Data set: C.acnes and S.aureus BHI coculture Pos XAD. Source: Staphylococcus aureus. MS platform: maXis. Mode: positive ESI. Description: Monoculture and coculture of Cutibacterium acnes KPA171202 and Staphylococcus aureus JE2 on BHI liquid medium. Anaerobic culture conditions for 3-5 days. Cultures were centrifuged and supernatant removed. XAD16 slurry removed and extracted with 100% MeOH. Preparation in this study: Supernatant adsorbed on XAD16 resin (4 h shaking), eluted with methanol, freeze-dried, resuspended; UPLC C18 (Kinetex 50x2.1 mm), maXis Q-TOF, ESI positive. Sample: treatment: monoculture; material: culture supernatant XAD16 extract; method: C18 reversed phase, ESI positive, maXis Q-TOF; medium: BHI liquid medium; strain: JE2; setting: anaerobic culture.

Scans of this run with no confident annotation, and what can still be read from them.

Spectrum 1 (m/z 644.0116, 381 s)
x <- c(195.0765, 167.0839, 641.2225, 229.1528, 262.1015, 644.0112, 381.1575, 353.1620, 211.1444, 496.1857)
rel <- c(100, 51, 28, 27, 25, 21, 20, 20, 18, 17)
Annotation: Unknown.

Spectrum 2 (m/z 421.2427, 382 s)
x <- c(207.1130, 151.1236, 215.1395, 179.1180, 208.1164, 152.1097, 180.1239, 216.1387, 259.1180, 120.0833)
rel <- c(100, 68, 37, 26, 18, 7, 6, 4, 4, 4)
ion <- c("C11H15N2O2+", NA, "C10H19N2O3+", "C10H15N2O+", NA, NA, NA, "C14H18NO+", "C13H15N4O2+ (C8H18O3 lost)", NA)
Annotation: C21H33N4O5+; most likely C21H32N4O5 as [M+H]+. No structure assigned. Likely class: Carboxylic acids and derivatives. Estimated probability 0.81.

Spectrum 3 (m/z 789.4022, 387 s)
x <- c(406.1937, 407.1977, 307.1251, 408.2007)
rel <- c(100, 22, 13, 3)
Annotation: Best ion formula, uncertain: C36H58N6NaO12+. Estimated probability 0.51.

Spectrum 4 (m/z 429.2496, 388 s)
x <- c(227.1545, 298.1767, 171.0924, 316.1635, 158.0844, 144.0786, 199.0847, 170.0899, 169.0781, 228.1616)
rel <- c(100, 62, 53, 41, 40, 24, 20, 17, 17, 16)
ion <- c("C15H19N2+", "C14H24N3O4+ (C9H9N lost)", NA, "C17H22N3O3+ (C6H11NO lost)", NA, NA, "C12H11N2O+", NA, NA, "C15H20N2+•")
Annotation: C23H33N4O4+; most likely C23H32N4O4 as [M+H]+. No structure assigned. Estimated probability 0.77.

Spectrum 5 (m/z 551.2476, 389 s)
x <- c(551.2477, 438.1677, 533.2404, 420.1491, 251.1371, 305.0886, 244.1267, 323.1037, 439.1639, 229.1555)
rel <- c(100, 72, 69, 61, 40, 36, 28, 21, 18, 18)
ion <- c("precursor", NA, NA, "C21H23N3NaO5+ (C6H13NO2 lost)", NA, NA, "C8H19N3NaO4+", NA, NA, "C14H22NaO+")
Annotation: C27H36N4NaO7+; most likely C27H36N4O7 as [M+Na]+. No structure assigned. This scan alone may not settle the call. Estimated probability 0.78.

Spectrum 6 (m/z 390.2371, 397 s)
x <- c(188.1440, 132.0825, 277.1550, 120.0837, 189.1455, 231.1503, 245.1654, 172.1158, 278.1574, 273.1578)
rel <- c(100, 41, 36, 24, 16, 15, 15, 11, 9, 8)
ion <- c("C13H18N+", NA, "C15H21N2O3+ (C6H11NO lost)", NA, NA, NA, "C15H21N2O+ (C6H11NO3 lost)", NA, NA, "C16H21N2O2+ (C5H11NO2 lost)")
Annotation: Best ion formula, uncertain: C21H32N3O4+. Estimated probability 0.78.

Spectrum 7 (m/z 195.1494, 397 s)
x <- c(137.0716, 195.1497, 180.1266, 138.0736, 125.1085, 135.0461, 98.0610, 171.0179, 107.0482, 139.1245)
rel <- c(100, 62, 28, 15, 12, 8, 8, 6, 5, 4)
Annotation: Best ion formula, uncertain: C11H19N2O+. This scan alone may not settle the call.

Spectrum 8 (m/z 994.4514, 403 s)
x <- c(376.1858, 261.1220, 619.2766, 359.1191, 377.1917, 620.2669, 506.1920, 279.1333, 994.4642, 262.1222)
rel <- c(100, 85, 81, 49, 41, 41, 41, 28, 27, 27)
ion <- c(NA, "C14H17N2O3+", NA, NA, NA, NA, NA, NA, NA, NA)
Annotation: Best ion formula, uncertain: C47H64N9O15+. Estimated probability 0.61.

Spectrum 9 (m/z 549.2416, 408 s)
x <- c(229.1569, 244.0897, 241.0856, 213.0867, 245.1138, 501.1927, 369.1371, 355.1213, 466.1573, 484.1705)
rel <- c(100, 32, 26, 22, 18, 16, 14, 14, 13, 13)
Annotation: No confident match or formula.

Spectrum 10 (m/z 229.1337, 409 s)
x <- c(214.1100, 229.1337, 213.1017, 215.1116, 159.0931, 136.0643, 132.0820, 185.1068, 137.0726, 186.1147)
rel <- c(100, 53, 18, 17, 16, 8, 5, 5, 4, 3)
ion <- c("C13H14N2O+•", "precursor", "C13H13N2O+ (CH4 lost)", NA, NA, NA, NA, "C12H13N2+ (C2H4O lost)", NA, NA)
Annotation: [M+H]+ of C14H16N2O, probably Aureusimine B, CC(C)c1ncc(Cc2ccccc2)[nH]c1=O. Likely class: Diazines. Estimated probability 0.72.
Ranked candidates for C14H16N2O [M+H]+: Aureusimine B, CC(C)c1ncc(Cc2ccccc2)[nH]c1=O, p=0.72; not listed, p=0.28

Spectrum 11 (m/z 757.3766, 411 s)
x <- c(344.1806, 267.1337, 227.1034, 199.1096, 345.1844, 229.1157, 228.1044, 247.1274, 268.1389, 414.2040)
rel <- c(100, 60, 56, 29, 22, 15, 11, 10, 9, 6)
ion <- c("C15H26N3O6+", NA, "C11H11N6+", "C12H13N3+•", NA, "C8H15N5O3+•", NA, "C10H19N2O5+", NA, "C27H28NO3+")
Annotation: Best ion formula, uncertain: C37H53N6O11+. Estimated probability 0.78.

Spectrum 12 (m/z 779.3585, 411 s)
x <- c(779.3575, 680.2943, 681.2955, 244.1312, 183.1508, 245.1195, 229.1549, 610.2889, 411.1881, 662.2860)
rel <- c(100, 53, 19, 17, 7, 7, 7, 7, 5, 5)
ion <- c("precursor", "C34H42N5O10+ (C3H10NNaO lost)", NA, NA, NA, NA, NA, NA, NA, NA)
Annotation: Best ion formula, uncertain: C37H52N6NaO11+. This ion alone may not settle the call. Estimated probability 0.76.

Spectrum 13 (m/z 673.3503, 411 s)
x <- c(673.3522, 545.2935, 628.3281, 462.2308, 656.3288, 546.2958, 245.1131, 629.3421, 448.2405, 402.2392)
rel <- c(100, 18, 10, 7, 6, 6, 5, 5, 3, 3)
ion <- c(NA, NA, "C30H47N5NaO8+ (CH3NO lost)", NA, NA, NA, NA, NA, NA, NA)
Annotation: C31H50N6NaO9+; most likely C31H50N6O9 as [M+Na]+. No structure assigned. Estimated probability 0.74.

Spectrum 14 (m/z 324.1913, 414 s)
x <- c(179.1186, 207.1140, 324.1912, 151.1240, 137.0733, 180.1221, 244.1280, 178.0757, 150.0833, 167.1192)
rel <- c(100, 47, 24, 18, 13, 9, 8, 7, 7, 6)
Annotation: The ion is C16H26N3O4+. This scan alone may not settle the call.

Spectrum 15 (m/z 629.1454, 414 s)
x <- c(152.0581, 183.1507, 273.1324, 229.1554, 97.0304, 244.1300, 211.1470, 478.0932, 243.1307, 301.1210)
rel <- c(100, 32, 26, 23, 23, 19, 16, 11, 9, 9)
ion <- c(NA, NA, NA, "C11H21N2O3+", NA, NA, NA, NA, NA, NA)
Annotation: C20H26N10O12P+; most likely C20H25N10O12P as [M+H]+. No structure assigned. Likely class: Purine nucleotides. Estimated probability 0.75.
Ranked candidates for C20H25N10O12P [M+H]+: Nc1nc2c(ncn2C2OC(COP(=O)(O)OC3C(CO)OC(n4cnc5c(=O)[nH]c(N)nc54)C3O)C(O)C2O)c(=O)[nH]1, p=0.21; Nc1nc2c(ncn2C2OC(COP(=O)(O)OCC3OC(n4cnc5c(=O)[nH]c(N)nc54)C(O)C3O)C(O)C2O)c(=O)[nH]1, p=0.14; Nc1nc2c(ncn2C2OC(COP(=O)(O)OC3C(O)C(CO)OC3n3cnc4c(=O)[nH]c(N)nc43)C(O)C2O)c(=O)[nH]1, p=0.10; not listed, p=0.55

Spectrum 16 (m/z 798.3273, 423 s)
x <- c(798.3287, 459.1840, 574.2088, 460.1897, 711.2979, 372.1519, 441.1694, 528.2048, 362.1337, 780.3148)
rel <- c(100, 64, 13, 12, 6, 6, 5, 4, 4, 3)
ion <- c("precursor", NA, NA, NA, NA, NA, NA, NA, NA, "C35H47N7NaO12+ (H2O lost)")
Annotation: C35H49N7NaO13+; most likely C35H49N7O13 as [M+Na]+. No structure assigned. Likely class: Polypeptides. This ion alone may not settle the call. Estimated probability 0.87.

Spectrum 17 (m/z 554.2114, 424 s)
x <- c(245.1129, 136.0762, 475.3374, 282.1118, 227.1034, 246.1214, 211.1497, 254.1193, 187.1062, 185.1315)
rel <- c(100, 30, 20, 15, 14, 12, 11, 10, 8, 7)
ion <- c("C10H17N2O5+", "C8H10NO+", NA, "C17H16NO3+", "C13H13N3O+•", "C13H16N3O2+", NA, NA, "C8H15N2O3+", "C14H17+")
Annotation: Best ion formula, uncertain: C28H32N3O9+. This scan alone may not settle the call. Estimated probability 0.73.

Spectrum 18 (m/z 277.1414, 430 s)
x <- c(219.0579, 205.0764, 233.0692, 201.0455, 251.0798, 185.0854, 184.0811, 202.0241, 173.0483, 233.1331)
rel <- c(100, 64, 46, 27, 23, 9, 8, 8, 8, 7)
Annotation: Best ion formula, uncertain: C14H22NaO4+. This ion alone may not settle the call. Some main peaks are unassigned, so the spectrum may be mixed.

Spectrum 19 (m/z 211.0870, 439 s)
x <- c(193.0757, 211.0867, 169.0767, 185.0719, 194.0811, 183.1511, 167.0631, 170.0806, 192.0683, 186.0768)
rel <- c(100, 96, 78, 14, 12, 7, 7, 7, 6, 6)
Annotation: The ion is C13H11N2O+. This scan alone may not settle the call.

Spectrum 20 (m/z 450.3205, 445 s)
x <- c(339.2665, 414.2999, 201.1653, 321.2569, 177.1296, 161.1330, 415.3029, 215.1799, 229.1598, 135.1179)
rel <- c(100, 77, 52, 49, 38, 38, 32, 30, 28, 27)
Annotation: The ion is C26H44NO5+. This scan alone may not settle the call.

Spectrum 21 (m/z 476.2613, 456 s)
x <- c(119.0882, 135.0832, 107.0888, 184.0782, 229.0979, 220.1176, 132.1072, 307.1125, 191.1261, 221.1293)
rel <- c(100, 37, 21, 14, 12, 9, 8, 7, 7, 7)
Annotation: Best ion formula, uncertain: C26H38NO7+. This scan alone may not settle the call. Some main peaks are unassigned, so the spectrum may be mixed.

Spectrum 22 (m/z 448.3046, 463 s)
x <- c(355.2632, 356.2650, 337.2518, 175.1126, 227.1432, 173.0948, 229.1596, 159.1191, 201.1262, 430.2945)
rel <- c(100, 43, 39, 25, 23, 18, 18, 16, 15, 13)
ion <- c("C24H35O2+ (C2H7NO3 lost)", NA, "C24H33O+ (C2H9NO4 lost)", NA, "C16H19O+", "C12H13O+", NA, NA, "C14H17O+", "C26H40NO4+ (H2O lost)")
Annotation: C26H42NO5+; most likely C26H41NO5 as [M+H]+. No structure assigned. Estimated probability 0.88.
Ranked candidates for C26H41NO5 [M+H]+: 7-oxo-glycolithocholate, CC(CCC(=O)NCC(=O)O)C1CCC2C3C(=O)CC4CC(O)CCC4(C)C3CCC12C, p=0.11; CC(CCC(=O)NCC(=O)O)C1CCC2C3CC(=O)C4CC(O)CCC4(C)C3CCC12C (in silico), p=0.06; not listed, p=0.83

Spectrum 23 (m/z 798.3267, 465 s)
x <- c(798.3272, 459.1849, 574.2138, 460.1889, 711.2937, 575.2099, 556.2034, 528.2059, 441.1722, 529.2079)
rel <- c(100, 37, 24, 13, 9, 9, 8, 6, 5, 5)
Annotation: C35H49N7NaO13+; most likely C35H49N7O13 as [M+Na]+. No structure assigned. This ion alone may not settle the call. Estimated probability 0.75.

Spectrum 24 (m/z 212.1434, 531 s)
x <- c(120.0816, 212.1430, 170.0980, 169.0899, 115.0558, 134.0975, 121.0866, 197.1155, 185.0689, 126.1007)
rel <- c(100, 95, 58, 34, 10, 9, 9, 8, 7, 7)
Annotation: The ion is C15H18N+. This scan alone may not settle the call.

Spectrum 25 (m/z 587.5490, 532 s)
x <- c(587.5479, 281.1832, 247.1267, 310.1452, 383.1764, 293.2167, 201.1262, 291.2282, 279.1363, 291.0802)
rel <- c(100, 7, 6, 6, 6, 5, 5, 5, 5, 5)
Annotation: Best ion formula, uncertain: C36H72N2NaO2+. This ion alone may not settle the call.

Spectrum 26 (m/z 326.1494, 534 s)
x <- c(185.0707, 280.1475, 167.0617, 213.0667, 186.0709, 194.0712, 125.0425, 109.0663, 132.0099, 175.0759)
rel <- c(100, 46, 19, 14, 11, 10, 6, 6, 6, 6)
ion <- c("C11H9N2O+ (C7H11NO2 lost)", NA, NA, NA, NA, "C12H8N3+ (C6H12O3 lost)", NA, NA, NA, NA)
Annotation: C18H20N3O3+; most likely C18H19N3O3 as [M+H]+. No structure assigned. This scan alone may not settle the call. Estimated probability 0.93.
Ranked candidates for C18H19N3O3 [M+H]+: CCC(C)C(NC(=O)c1cc2c(cn1)[nH]c1ccccc12)C(=O)O, p=0.10; CCC(C)C(NC(=O)c1nccc2c1[nH]c1ccccc12)C(=O)O (in silico), p=0.09; CC(C)CC(NC(=O)c1cc2c(cn1)[nH]c1ccccc12)C(=O)O, p=0.04; not listed, p=0.77

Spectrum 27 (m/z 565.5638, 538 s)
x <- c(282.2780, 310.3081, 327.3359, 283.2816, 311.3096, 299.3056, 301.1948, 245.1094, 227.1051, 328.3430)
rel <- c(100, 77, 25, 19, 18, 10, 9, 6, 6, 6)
ion <- c("C18H36NO+", "C20H40NO+", "C20H43N2O+", NA, NA, "C18H39N2O+", NA, NA, NA, NA)
Annotation: Best ion formula, uncertain: C36H73N2O2+. Estimated probability 0.60.
Ranked candidates for C36H72N2O2 [M+H]+: N-[2-(hexadecanoylamino)ethyl]octadecanamide, CCCCCCCCCCCCCCCCCC(=O)NCCNC(=O)CCCCCCCCCCCCCCC, p=0.19; N-[4-(hexadecanoylamino)butyl]hexadecanamide, CCCCCCCCCCCCCCCC(=O)NCCCCNC(=O)CCCCCCCCCCCCCCC, p=0.15; not listed, p=0.66

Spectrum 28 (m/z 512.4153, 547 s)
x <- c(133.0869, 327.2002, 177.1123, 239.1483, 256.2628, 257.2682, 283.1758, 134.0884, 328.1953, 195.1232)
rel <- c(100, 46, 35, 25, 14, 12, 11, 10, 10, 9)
ion <- c(NA, "C14H31O8+ (C12H27N lost)", "C8H17O4+", "C10H23O6+", "C16H34NO+", NA, "C12H27O7+", NA, "C13H30NO8+ (C13H28 lost)", "C8H19O5+")
Annotation: C26H58NO8+; most likely C26H54O8 as [M+NH4]+. No structure assigned. This scan alone may not settle the call. Estimated probability 0.70.
Ranked candidates for C26H54O8 [M+NH4]+: Dodecylheptaglycol, CCCCCCCCCCCCOCCOCCOCCOCCOCCOCCOCCO, p=0.27; not listed, p=0.73

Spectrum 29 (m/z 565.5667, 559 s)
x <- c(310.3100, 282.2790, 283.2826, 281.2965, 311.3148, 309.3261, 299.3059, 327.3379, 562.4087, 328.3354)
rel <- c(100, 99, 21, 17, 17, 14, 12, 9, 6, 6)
ion <- c("C20H40NO+", "C18H36NO+", NA, NA, NA, "C20H41N2+", "C18H39N2O+", "C20H43N2O+", NA, NA)
Annotation: Likely N-[2-(hexadecanoylamino)ethyl]octadecanamide, CCCCCCCCCCCCCCCCCC(=O)NCCNC(=O)CCCCCCCCCCCCCCC or a close isomer (C36H72N2O2, [M+H]+). Estimated probability 0.72.
Ranked candidates for C36H72N2O2 [M+H]+: N-[2-(hexadecanoylamino)ethyl]octadecanamide, CCCCCCCCCCCCCCCCCC(=O)NCCNC(=O)CCCCCCCCCCCCCCC, p=0.72; not listed, p=0.28

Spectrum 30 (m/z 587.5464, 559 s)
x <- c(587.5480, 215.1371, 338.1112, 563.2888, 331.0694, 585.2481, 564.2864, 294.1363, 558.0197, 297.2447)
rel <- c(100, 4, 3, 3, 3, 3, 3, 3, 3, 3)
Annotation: The ion is C36H72N2NaO2+. This ion alone may not settle the call.
